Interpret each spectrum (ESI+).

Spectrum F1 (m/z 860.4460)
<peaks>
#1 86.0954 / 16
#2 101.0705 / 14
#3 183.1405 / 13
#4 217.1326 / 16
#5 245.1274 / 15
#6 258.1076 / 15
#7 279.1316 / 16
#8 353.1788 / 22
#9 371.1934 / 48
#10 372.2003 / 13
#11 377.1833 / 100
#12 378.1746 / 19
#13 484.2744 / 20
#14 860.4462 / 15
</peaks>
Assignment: By mass alone: 101.0705 C4H9N2O+, 86.0954 C5H12N+. Commonly read as 86.0954 (leucine or isoleucine immonium), though other structures fit. Formula: undetermined. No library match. Observed at 4.0 min.

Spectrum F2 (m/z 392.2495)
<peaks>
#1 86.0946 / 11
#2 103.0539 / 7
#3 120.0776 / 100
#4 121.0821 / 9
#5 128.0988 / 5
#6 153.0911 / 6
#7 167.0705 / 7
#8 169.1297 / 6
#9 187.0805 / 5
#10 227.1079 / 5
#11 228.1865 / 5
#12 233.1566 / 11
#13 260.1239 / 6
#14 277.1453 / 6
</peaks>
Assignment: By mass alone: 167.0705 C9H11O3+, 103.0539 C8H7+. Formula: undetermined. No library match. Observed at 4.0 min.

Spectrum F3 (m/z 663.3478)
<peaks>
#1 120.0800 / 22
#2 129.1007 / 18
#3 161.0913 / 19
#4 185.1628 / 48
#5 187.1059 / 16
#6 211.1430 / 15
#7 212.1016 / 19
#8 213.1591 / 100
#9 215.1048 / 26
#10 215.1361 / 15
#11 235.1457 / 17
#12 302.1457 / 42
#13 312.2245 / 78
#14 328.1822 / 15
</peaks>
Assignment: By mass alone: 161.0913 C6H13N2O3+, 120.0800 C8H10N+. Commonly read as 120.0800 (phenylalanine immonium), though other structures fit. Formula: undetermined. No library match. Observed at 4.1 min.

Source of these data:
Organism or sample type: Mus musculus
MS platform: maXis
Run details: health: healthy; method: C18 reverse phase, ESI positive, maXis Impact HD; material: stomach; treatment: gavage of Glycocholic acid; background: antibiotic treated (ampicillin, vancomycin, neomycin, metronidazole); extract: methanol-water (7:3)
Study: Antibiotic Mice All Tissue
